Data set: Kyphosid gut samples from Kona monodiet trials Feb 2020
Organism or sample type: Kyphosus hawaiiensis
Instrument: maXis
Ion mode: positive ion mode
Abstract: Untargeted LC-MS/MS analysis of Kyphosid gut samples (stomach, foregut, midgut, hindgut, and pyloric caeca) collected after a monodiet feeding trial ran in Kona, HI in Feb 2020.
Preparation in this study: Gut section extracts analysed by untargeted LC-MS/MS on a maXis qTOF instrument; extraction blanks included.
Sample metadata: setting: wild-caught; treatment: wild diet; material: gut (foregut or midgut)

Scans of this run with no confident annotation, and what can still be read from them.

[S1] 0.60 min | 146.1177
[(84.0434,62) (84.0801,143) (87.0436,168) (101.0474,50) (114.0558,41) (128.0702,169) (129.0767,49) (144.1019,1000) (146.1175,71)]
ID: The ion is C7H16NO2+.

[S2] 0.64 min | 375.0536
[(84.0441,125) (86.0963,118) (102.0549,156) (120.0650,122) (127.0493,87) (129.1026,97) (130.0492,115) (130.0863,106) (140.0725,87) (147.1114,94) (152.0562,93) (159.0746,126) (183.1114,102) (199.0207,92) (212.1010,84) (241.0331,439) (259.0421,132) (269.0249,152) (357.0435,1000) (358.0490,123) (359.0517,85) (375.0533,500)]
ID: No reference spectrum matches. No confident formula. Small ions: 130.0863 C6H12NO2+, 130.0492 C5H8NO3+, 129.1026 C6H13N2O+, 127.0493 C5H7N2O2+, 120.0650 C4H10NO3+, 102.0549 C4H8NO2+, 86.0963 C5H12N+, 84.0441 C4H6NO+.

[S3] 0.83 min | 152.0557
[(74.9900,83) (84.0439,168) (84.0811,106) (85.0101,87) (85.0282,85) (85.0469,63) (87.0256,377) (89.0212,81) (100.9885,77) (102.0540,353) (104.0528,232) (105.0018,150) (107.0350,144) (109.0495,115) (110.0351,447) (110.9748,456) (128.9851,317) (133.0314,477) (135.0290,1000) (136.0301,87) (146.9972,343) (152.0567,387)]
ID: Tentative composition C4H10NO5+. Some main peaks are unassigned, so the spectrum may be mixed.

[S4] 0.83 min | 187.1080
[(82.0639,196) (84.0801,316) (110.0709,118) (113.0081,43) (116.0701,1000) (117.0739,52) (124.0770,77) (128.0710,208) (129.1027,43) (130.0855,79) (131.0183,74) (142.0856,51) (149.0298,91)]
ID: The ion is C8H15N2O3+. This scan alone may not settle the call. Confidence 0.97.
Annotated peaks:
  142.0856 C7H12NO2+ (loss of CH3NO)
  130.0855 C6H12NO2+ (loss of C2H3NO)
  129.1027 C6H13N2O+ (loss of C2H2O2)
  128.0710 C6H10NO2+ (loss of C2H5NO)
  116.0701 C5H10NO2+ (loss of C3H5NO)
  84.0801 C5H10N+
Structure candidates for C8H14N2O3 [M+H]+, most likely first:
  Alanyl-proline, CC(N)C(=O)N1CCCC1C(=O)O: 37%
  1-[2-(methylamino)acetyl]pyrrolidine-2-carboxylic acid, CNCC(=O)N1CCCC1C(=O)O: 8%
  other: 55%

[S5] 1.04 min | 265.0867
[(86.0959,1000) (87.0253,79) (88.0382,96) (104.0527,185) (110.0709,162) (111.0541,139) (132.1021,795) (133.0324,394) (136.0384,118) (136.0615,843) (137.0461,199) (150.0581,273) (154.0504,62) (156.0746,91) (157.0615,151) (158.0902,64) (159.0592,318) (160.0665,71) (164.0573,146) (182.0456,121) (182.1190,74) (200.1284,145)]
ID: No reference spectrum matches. No confident formula. Small ions: 132.1021 C6H14NO2+, 110.0709 C5H8N3+, 86.0959 C5H12N+. Often a marker: 110.0709 (histidine immonium), 86.0959 (leucine or isoleucine immonium); isomers are possible.

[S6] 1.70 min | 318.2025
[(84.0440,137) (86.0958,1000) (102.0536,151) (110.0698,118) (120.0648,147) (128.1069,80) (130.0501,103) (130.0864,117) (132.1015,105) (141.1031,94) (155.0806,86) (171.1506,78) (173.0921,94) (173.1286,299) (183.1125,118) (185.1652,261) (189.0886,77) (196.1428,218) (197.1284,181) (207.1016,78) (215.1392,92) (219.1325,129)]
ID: C14H28N3O5+; most likely C14H27N3O5 as [M+H]+. No structure assigned. Confidence 0.82.
Annotated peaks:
  219.1325 C9H19N2O4+ (loss of C5H9NO)
  215.1392 C10H19N2O3+
  207.1016 C12H15O3+
  197.1284 C10H17N2O2+
  185.1652 C10H21N2O+
  183.1125 C9H15N2O2+
  173.1286 C8H17N2O2+
  173.0921 C7H13N2O3+
  155.0806 C7H11N2O2+
  141.1031 C7H13N2O+
  132.1015 C6H14NO2+
  130.0864 C6H12NO2+
  130.0501 C5H8NO3+
  128.1069 C7H14NO+
  120.0648 C4H10NO3+
  86.0958 C5H12N+
  84.0440 C4H6NO+
Structure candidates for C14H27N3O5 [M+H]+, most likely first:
  Val-Leu-Ser, CC(C)CC(NC(=O)C(N)C(C)C)C(=O)NC(CO)C(=O)O: 7%
  Leu-Ser-Val, CC(C)CC(N)C(=O)NC(CO)C(=O)NC(C(=O)O)C(C)C: 4%
  Ser-Leu-Val, CC(C)CC(NC(=O)C(N)CO)C(=O)NC(C(=O)O)C(C)C: 4%
  Val-Ile-Ser, CCC(C)C(NC(=O)C(N)C(C)C)C(=O)NC(CO)C(=O)O: 3%
  other: 82%

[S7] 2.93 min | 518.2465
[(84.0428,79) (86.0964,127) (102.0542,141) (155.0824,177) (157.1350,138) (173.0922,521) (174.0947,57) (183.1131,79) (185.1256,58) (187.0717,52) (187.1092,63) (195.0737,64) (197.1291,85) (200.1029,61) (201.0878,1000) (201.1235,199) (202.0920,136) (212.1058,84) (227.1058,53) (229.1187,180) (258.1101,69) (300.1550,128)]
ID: Tentative composition C21H36N5O10+. This scan alone may not settle the call. Confidence 0.59.
Annotated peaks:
  300.1550 C13H22N3O5+
  229.1187 C10H17N2O4+
  227.1058 C15H15O2+
  201.1235 C9H17N2O3+
  201.0878 C8H13N2O4+
  200.1029 C8H14N3O3+
  197.1291 C10H17N2O2+
  187.0717 C7H11N2O4+
  183.1131 C9H15N2O2+
  173.0922 C7H13N2O3+
  155.0824 C7H11N2O2+
  102.0542 C4H8NO2+
  86.0964 C5H12N+

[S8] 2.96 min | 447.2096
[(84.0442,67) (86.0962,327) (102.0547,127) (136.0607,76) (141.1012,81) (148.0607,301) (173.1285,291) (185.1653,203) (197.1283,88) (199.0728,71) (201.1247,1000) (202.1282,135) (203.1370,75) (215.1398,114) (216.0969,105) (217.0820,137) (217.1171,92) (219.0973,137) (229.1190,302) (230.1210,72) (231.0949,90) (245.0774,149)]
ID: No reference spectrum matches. No confident formula. Small ions: 102.0547 C4H8NO2+, 86.0962 C5H12N+, 84.0442 C4H6NO+. Often a marker: 86.0962 (leucine or isoleucine immonium); isomers are possible.

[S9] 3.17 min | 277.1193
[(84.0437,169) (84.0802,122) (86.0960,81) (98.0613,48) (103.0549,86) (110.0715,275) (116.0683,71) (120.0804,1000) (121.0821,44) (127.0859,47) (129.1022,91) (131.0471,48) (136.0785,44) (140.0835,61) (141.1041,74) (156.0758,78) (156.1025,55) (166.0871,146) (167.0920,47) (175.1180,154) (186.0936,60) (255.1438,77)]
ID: Tentative composition C14H17N2O4+. Confidence 0.87.
Annotated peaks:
  166.0871 C9H12NO2+
  156.1025 C8H14NO2+
  129.1022 C6H13N2O+
  127.0859 C6H11N2O+
  120.0804 C8H10N+
  103.0549 C8H7+
  86.0960 C5H12N+
  84.0802 C5H10N+
  84.0437 C4H6NO+
Structure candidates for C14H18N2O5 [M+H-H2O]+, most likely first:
  Glutamylphenylalanine, NC(CCC(=O)NC(Cc1ccccc1)C(=O)O)C(=O)O: 28%
  other: 72%

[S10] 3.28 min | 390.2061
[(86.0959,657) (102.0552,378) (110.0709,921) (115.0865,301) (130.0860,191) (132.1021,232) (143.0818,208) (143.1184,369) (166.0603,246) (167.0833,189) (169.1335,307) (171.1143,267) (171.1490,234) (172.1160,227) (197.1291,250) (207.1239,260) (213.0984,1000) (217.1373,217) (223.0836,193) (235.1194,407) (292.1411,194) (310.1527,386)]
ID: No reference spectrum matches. No confident formula. Small ions: 143.1184 C7H15N2O+, 132.1021 C6H14NO2+, 115.0865 C5H11N2O+, 110.0709 C5H8N3+, 102.0552 C4H8NO2+, 86.0959 C5H12N+. Often a marker: 110.0709 (histidine immonium), 86.0959 (leucine or isoleucine immonium); isomers are possible.

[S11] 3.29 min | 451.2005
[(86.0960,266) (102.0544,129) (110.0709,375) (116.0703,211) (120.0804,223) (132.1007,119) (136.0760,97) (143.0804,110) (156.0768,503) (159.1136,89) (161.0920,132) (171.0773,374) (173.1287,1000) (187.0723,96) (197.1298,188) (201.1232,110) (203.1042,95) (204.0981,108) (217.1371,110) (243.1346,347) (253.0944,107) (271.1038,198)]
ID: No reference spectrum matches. No confident formula. Small ions: 161.0920 C6H13N2O3+, 143.0804 C6H11N2O2+, 136.0760 C8H10NO+, 120.0804 C8H10N+, 116.0703 C5H10NO2+, 110.0709 C5H8N3+, 102.0544 C4H8NO2+, 86.0960 C5H12N+. Often a marker: 120.0804 (phenylalanine immonium), 110.0709 (histidine immonium), 86.0960 (leucine or isoleucine immonium); isomers are possible.

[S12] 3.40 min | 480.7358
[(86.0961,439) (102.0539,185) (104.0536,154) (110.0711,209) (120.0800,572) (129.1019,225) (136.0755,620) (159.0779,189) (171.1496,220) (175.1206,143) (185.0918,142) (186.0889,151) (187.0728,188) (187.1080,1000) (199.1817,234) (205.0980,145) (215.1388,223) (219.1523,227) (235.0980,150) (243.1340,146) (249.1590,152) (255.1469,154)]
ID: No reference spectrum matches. No confident formula. Small ions: 171.1496 C9H19N2O+, 120.0800 C8H10N+, 102.0539 C4H8NO2+, 86.0961 C5H12N+. Often a marker: 120.0800 (phenylalanine immonium), 86.0961 (leucine or isoleucine immonium); isomers are possible.

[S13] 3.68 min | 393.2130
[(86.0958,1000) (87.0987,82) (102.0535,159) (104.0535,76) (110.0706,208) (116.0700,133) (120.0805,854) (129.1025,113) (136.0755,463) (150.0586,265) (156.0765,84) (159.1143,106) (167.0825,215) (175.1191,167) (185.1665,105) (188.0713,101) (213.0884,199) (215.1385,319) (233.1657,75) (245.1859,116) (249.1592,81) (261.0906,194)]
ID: C19H29N4O5+; most likely C19H28N4O5 as [M+H]+. No structure assigned. This scan alone may not settle the call. Confidence 0.85.
Annotated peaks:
  261.0906 C16H11N3O+•
  249.1592 C14H21N2O2+
  245.1859 C12H25N2O3+
  233.1657 C14H21N2O+
  215.1385 C10H19N2O3+
  213.0884 C12H11N3O+•
  188.0713 C11H10NO2+
  175.1191 C6H15N4O2+
  156.0765 C6H10N3O2+
  136.0755 C8H10NO+
  129.1025 C6H13N2O+
  120.0805 C8H10N+
  116.0700 C5H10NO2+
  110.0706 C5H8N3+
  86.0958 C5H12N+
Structure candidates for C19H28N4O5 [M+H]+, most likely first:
  Val-Gln-Phe, CC(C)C(N)C(=O)NC(CCC(N)=O)C(=O)NC(Cc1ccccc1)C(=O)O: 33%
  Gln-Val-Phe, CC(C)C(NC(=O)C(N)CCC(N)=O)C(=O)NC(Cc1ccccc1)C(=O)O: 3%
  other: 64%

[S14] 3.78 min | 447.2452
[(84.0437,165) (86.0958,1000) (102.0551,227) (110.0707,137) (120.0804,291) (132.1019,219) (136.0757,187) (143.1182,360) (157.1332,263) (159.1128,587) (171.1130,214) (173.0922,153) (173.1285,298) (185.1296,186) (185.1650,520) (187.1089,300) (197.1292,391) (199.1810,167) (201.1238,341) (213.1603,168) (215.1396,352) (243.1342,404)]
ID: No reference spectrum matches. Formula candidates: C19H35N4O8+ (score 0.09, explains 91%). Small ions: 159.1128 C7H15N2O2+, 143.1182 C7H15N2O+, 136.0757 C8H10NO+, 120.0804 C8H10N+, 110.0707 C5H8N3+, 102.0551 C4H8NO2+, 86.0958 C5H12N+, 84.0437 C4H6NO+. Often a marker: 136.0757 (tyrosine immonium), 120.0804 (phenylalanine immonium), 86.0958 (leucine or isoleucine immonium); isomers are possible.

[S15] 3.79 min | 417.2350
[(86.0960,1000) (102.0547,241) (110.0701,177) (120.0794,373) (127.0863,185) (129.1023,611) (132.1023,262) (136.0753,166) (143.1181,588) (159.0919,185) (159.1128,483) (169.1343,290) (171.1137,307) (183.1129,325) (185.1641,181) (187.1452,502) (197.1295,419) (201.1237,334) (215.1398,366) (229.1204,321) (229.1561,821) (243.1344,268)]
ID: C18H33N4O7+; most likely C18H32N4O7 as [M+H]+. No structure assigned. Likely class: Polypeptides. This scan alone may not settle the call. Confidence 0.87.
Annotated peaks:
  243.1344 C11H19N2O4+
  229.1561 C14H19N3+•
  229.1204 C13H15N3O+•
  215.1398 C10H19N2O3+
  201.1237 C9H17N2O3+
  197.1295 C10H17N2O2+
  185.1641 C10H21N2O+
  183.1129 C9H15N2O2+
  171.1137 C8H15N2O2+
  169.1343 C9H17N2O+
  159.1128 C7H15N2O2+
  159.0919 C10H11N2+
  143.1181 C7H15N2O+
  136.0753 C8H10NO+
  132.1023 C6H14NO2+
  129.1023 C6H13N2O+
  127.0863 C6H11N2O+
  102.0547 C4H8NO2+
  86.0960 C5H12N+
